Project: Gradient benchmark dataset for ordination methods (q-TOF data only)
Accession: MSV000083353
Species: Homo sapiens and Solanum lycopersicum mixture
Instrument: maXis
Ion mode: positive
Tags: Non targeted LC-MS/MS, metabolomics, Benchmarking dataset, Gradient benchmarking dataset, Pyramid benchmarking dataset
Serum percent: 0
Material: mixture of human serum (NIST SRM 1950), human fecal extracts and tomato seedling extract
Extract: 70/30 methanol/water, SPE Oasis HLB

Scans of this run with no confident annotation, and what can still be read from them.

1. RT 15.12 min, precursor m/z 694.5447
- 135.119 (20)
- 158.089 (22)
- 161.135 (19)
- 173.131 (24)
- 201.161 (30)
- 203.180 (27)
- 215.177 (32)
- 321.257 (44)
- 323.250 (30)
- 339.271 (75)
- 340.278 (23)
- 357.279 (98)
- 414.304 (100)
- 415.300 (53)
Tentative composition C44H72NO5+. A better scan would help confirm this.

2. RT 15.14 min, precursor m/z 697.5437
- 149.134 (2)
- 163.149 (2) C12H19+
- 179.106 (2)
- 211.148 (2) C16H19+
- 243.211 (2) C18H27+
- 323.258 (16) C20H35O3+
- 324.262 (3)
- 339.269 (4) C24H35O+
- 359.297 (2)
- 397.273 (4) C24H38NaO3+
- 414.253 (2)
- 414.300 (10)
- 415.314 (4)
- 697.536 (100)
Ion C42H74NaO6+, likely [M+Na]+ of C42H74O6; structure open. Class: Steroids and steroid derivatives. This ion alone may not settle the call. Estimated probability 0.83.

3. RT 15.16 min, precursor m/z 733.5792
- 135.117 (10) C10H15+
- 149.133 (15) C11H17+
- 163.148 (10) C12H19+
- 175.150 (8)
- 189.166 (10)
- 195.138 (10) C12H19O2+
- 215.180 (10) C16H23+
- 221.154 (10) C14H21O2+
- 247.173 (8)
- 339.268 (12) C24H35O+
- 357.279 (100) C24H37O2+
- 358.283 (39)
- 359.295 (38) C24H39O2+
- 360.295 (10)
Tentative composition C48H77O5+. Estimated probability 0.69.
Candidates, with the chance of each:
  CCC=CCC=CCC=CCC=CCC=CCCCCCCCC(=O)OC1CCC2(C)C(CCC3C2CC(O)C2(C)C(C(C)CCC(=O)O)CCC32)C1 as [M+H]+: 0.09
  CC(CCC(=O)O)C1CCC2C3CCC4CC(OC(=O)CCC(C)C5CCC6C7CCC8CC(O)CCC8(C)C7CC(O)C56C)CCC4(C)C3CCC12C as [M+H-H2O]+: 0.08
  CC(CCC(=O)OC1CCC2(C)C(C1)CC(O)C1C2CCC2(C)C(C(C)CCC(=O)O)CCC12)C1CCC2C3C(O)CC4CCCCC4(C)C3CCC12C as [M+H-H2O]+: 0.05
  CC(CCC(=O)OC1CCC2(C)C(CCC3C2CC(O)C2(C)C(C(C)CCC(=O)O)CCC32)C1)C1CCC2C3CCC4CC(O)CCC4(C)C3CCC12C as [M+H-H2O]+: 0.05
  CC(CCC(=O)OC1CCC2(C)C(C1)CC(O)C1C2CCC2(C)C(C(C)CCC(=O)O)CCC12)C1CCC2C3CCC4CC(O)CCC4(C)C3CCC12C as [M+H-H2O]+ (in silico): 0.04
  other: 0.69

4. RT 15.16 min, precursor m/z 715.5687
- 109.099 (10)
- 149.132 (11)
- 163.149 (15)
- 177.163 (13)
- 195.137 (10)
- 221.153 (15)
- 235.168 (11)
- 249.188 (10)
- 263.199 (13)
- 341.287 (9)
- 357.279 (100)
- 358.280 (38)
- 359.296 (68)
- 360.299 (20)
Small ions: 163.149 C12H19+, 149.132 C11H17+. No formula scored well. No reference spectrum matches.

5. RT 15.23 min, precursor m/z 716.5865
- 149.135 (5)
- 163.147 (8)
- 177.161 (7)
- 215.177 (6)
- 245.189 (6)
- 265.253 (10) C18H33O+
- 323.273 (34) C24H35+
- 324.280 (9)
- 341.283 (37)
- 342.292 (7)
- 357.278 (9) C24H37O2+
- 416.248 (6)
- 416.316 (100) C26H42NO3+
- 417.320 (28)
Ion C44H78NO6+, likely [M+H]+ of C44H77NO6; structure open. A better scan would help confirm this. Estimated probability 0.84.
Candidates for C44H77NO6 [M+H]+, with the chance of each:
  CCCCCCC(O)CCCCCCCCCCC(=O)OC1CCC2(C)C(CCC3C2CCC2(C)C(C(C)CCC(=O)NCC(=O)O)CCC32)C1 (in silico): 0.14
  other: 0.86

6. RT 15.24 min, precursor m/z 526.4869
- 224.236 (27)
- 225.241 (5)
- 236.237 (100) C16H30N+
- 237.244 (20)
- 254.248 (17) C16H32NO+
Tentative composition C32H64NO4+. A better scan would help confirm this. Estimated probability 0.80.

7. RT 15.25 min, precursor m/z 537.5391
- 281.295 (13) C18H37N2+
- 282.280 (100) C18H36NO+
- 283.282 (18)
- 299.305 (15)
Tentatively N-[2-(hexadecanoylamino)ethyl]hexadecanamide, CCCCCCCCCCCCCCCC(=O)NCCNC(=O)CCCCCCCCCCCCCCC or a related isomer (C34H68N2O2, [M+H]+). Estimated probability 0.51.
Candidates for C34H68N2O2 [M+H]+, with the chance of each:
  N-[2-(hexadecanoylamino)ethyl]hexadecanamide, CCCCCCCCCCCCCCCC(=O)NCCNC(=O)CCCCCCCCCCCCCCC: 0.50
  other: 0.50

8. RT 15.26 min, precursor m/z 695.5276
- 125.131 (3)
- 135.125 (2)
- 149.102 (2)
- 151.105 (2)
- 190.902 (2)
- 201.163 (2) C15H21+
- 213.159 (2)
- 215.175 (2)
- 321.241 (31) C18H34NaO3+
- 322.242 (10)
- 323.250 (3)
- 339.269 (2) C24H35O+
- 397.271 (3) C24H38NaO3+
- 695.522 (100) C42H72NaO6+ precursor
Tentatively CCCCCCCCC=CCCCCCCCC(=O)OC1CCC2(C)C(C1)CC(O)C1C2CC(O)C2(C)C(C(C)CCC(=O)O)CCC12 or a related isomer (C42H72O6, [M+Na]+). This ion alone may not settle the call. Estimated probability 0.55.

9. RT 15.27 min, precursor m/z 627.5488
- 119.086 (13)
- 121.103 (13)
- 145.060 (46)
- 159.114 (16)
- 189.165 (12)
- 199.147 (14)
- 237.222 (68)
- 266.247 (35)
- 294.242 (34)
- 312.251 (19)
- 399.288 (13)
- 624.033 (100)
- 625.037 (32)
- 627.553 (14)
Small ions: 119.086 C9H11+. No formula scored well. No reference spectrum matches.

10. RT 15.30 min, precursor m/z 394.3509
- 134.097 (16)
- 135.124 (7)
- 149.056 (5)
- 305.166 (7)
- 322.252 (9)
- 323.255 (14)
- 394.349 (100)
The ion is C28H44N+. A better scan would help confirm this.

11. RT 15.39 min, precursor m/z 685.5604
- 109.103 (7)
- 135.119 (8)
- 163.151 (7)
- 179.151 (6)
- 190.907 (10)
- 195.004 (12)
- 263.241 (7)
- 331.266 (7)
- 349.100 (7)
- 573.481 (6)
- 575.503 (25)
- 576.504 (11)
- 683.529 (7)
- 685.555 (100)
No formula scored well. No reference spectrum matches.

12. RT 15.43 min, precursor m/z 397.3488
- 97.065 (45) C6H9O+
- 109.064 (100) C7H9O+
- 109.105 (10)
- 110.066 (9)
- 123.079 (15)
- 149.134 (10)
- 161.134 (9)
- 171.119 (10)
- 175.149 (11) C13H19+
- 177.127 (15)
- 185.133 (23) C14H17+
- 253.196 (10) C19H25+ (loss of C9H20O)
- 379.334 (9)
- 397.347 (18) C28H45O+ precursor
Ion C28H45O+, likely [M+H]+ of C28H44O; structure open. Class: Steroids and steroid derivatives. Estimated probability 0.74.
Candidates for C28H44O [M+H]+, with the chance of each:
  C=CC(C)CCCC(C)C1CCC2C3CCC4=CC(=O)CCC4(C)C3CCC12C: 0.15
  CC(C)=C(C)CCC(C)C1CCC2C3CCC4=CC(=O)CCC4(C)C3CCC12C: 0.08
  C=C(C)C(C)CCC(C)C1CCC2C3CCC4=CC(=O)CCC4(C)C3CCC12C: 0.07
  CC(C)C(C)C=CC(C)C1CCC2C3CCC4=CC(=O)CCC4(C)C3CCC12C: 0.04
  Ergosta-4,24(28)-dien-3-one, C=C(CCC(C)C1CCC2C3CCC4=CC(=O)CCC4(C)C3CCC12C)C(C)C: 0.04
  other: 0.62

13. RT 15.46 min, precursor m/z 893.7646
- 163.110 (5)
- 165.092 (21) C10H13O2+
- 429.373 (100) C29H49O2+
- 430.377 (26)
- 431.382 (5)
The ion is C58H101O6+. A better scan would help confirm this. Estimated probability 0.93.

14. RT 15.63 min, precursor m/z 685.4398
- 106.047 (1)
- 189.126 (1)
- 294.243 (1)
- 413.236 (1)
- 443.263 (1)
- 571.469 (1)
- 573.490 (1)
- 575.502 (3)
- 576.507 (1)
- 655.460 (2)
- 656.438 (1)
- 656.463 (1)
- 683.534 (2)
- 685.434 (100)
The ion is C42H63NaO4P+. This ion alone may not settle the call.

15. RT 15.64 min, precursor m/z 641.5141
- 106.049 (15) C3H8NO3+
- 116.035 (9) C4H6NO3+
- 145.061 (52) C5H9N2O3+
- 163.074 (8)
- 237.222 (100) C16H29O+
- 238.225 (18)
- 266.248 (39) C17H32NO+
- 267.253 (10)
- 284.257 (7)
- 294.243 (37) C18H32NO2+
- 295.244 (10)
- 312.250 (13)
- 381.276 (23) C21H37N2O4+
- 399.289 (15)
Ion C36H69N2O7+, likely [M+H]+ of C36H68N2O7; structure open. Estimated probability 0.99.
Candidates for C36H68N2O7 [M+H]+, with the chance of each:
  Topostin D (D640), CCCCCCCCCCCCCC(CC(=O)NCC(=O)NC(CO)C(=O)O)OC(=O)CCCCCCCCCCCC(C)C: 0.21
  CC(C)CCCCCCCCCCCC(=O)OC(CCCCCCCCCCC(C)C)CC(=O)NCC(=O)NC(CO)C(=O)O: 0.20
  NAGlySer 15:0/16:0, CCCCCCCCCCCCCCC(=O)OC(CCCCCCCC)CCCCCCC(=O)NCC(=O)NC(CO)C(=O)O: 0.13
  other: 0.46

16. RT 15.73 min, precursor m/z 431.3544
- 137.060 (22) C8H9O2+
- 139.078 (11)
- 151.075 (28) C9H11O2+
- 165.091 (100) C10H13O2+
- 166.095 (21)
- 167.071 (54) C9H11O3+
- 177.091 (29) C11H13O2+
- 179.106 (12) C11H15O2+
- 191.105 (35)
- 193.086 (20) C11H13O3+
- 203.108 (19)
- 205.125 (18)
- 207.101 (15) C12H15O3+
- 219.139 (11)
Tentative composition C28H47O3+. A better scan would help confirm this. Estimated probability 0.84.

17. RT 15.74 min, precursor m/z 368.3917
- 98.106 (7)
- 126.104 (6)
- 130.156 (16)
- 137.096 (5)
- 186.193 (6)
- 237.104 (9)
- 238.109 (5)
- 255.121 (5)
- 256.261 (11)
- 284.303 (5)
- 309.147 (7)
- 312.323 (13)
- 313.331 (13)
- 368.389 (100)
Tentative composition C24H50NO+. A better scan would help confirm this.

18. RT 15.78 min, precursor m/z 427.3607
- 139.076 (7) C8H11O2+
- 149.098 (11)
- 163.110 (13)
- 165.091 (100) C10H13O2+
- 166.095 (14)
- 173.134 (6)
- 177.091 (17) C11H13O2+
- 177.126 (6)
- 187.112 (8) C13H15O+
- 191.109 (15)
- 201.132 (6)
- 204.115 (5)
- 205.122 (19) C13H17O2+
- 219.135 (10)
Ion C29H47O2+, likely [M+H]+ of C29H46O2; structure open. A better scan would help confirm this. Estimated probability 0.71.

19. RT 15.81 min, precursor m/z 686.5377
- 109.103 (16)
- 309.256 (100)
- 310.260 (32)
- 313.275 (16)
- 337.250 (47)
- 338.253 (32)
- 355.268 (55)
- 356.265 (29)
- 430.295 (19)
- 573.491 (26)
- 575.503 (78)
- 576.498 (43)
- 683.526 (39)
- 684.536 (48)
Tentative composition C42H72NO6+. A better scan would help confirm this.

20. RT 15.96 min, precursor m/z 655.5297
- 106.050 (14) C3H8NO3+
- 121.103 (15)
- 145.061 (74) C5H9N2O3+
- 163.074 (19)
- 233.226 (31) C17H29+
- 251.240 (42)
- 280.262 (100)
- 281.267 (13)
- 308.260 (79) C19H34NO2+
- 309.262 (26)
- 326.272 (25) C22H34N2+•
- 395.290 (47) C22H39N2O4+
- 396.290 (15)
- 413.304 (17)
The ion is C37H71N2O7+. A better scan would help confirm this. Estimated probability 0.98.

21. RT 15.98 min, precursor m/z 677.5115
- 128.032 (4) C3H7NNaO3+
- 348.249 (4)
- 417.271 (3)
- 435.281 (17)
- 436.286 (4)
- 549.315 (1)
- 572.457 (2) C35H60N2O4+•
- 590.478 (16)
- 591.474 (5)
- 615.498 (2)
- 616.531 (2)
- 659.495 (4) C37H68N2NaO6+ (loss of H2O)
- 660.492 (2)
- 677.507 (100) C37H70N2NaO7+ precursor
Ion C37H70N2NaO7+, likely [M+Na]+ of C37H70N2O7; structure open. Estimated probability 0.96.
Candidates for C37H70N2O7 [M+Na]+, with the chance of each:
  CC(C)CCCCCCCCCCCC(=O)OC(CCCCCCCCCCCC(C)C)CC(=O)NCC(=O)NC(CO)C(=O)O: 0.48
  NAGlySer 15:0/17:0, CCCCCCCCCCCCCCC(=O)OC(CCCCCCCC)CCCCCCCC(=O)NCC(=O)NC(CO)C(=O)O: 0.07
  CCCC(C)CCCCCCCCCC(CC(=O)NCC(=O)NC(CO)C(=O)O)OC(=O)CCCCCCCCCCCC(C)C: 0.05
  other: 0.40

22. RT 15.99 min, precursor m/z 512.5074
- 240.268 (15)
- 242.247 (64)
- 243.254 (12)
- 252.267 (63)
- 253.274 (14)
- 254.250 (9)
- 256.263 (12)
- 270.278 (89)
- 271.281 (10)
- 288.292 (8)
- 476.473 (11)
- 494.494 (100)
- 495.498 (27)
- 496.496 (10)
Tentative composition C32H66NO3+. The call may need more than this one scan.

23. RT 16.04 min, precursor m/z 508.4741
- 135.121 (5)
- 224.238 (31) C15H30N+
- 236.237 (100) C16H30N+
- 237.239 (11)
- 240.084 (6)
- 242.246 (6)
- 252.265 (7)
- 254.253 (7)
- 255.264 (9)
- 267.111 (5)
- 270.274 (13)
- 273.796 (6)
- 422.326 (6)
- 494.496 (7)
A weak lead: Cer 32:2;O2, C32H61NO3, [M+H]+. A better scan would help confirm this. Estimated probability 0.66.

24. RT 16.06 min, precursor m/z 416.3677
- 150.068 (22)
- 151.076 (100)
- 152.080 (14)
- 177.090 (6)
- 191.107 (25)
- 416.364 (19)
Tentative formulas, best first: C24H51NO2P+, score 0.10. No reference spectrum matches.

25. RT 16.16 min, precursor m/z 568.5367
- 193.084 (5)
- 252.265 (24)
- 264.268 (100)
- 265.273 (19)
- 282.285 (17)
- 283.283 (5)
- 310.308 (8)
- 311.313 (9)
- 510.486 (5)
Tentative composition C35H70NO4+. A better scan would help confirm this.

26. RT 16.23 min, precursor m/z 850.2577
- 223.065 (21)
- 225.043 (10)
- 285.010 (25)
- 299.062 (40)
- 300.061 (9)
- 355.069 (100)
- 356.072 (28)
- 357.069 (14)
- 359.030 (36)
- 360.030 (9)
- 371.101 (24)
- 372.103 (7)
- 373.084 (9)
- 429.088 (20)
Likely siloxane background ion. Estimated probability 0.95.

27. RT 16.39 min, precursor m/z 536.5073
- 125.092 (6)
- 250.251 (9)
- 256.257 (6)
- 262.253 (100) C18H32N+
- 263.256 (15)
- 280.259 (15)
- 281.303 (9)
- 282.278 (74)
- 283.286 (20)
- 299.064 (6)
- 299.304 (9)
- 307.121 (6)
- 354.816 (6)
- 421.207 (6)
Ion C34H66NO3+, likely [M+H]+ of C34H65NO3; structure open. A better scan would help confirm this. Estimated probability 0.83.

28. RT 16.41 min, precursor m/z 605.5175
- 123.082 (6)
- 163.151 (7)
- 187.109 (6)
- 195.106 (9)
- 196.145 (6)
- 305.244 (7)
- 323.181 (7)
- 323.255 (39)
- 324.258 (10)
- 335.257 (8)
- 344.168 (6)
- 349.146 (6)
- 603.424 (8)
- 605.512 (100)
Tentative composition C36H70NaO5+. This ion alone may not settle the call.

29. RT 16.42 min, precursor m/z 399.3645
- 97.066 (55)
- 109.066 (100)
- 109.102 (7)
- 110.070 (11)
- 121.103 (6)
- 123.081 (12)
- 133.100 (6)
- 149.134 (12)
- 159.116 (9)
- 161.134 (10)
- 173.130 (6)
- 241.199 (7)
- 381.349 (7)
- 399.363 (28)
The ion is C28H47O+. A better scan would help confirm this.
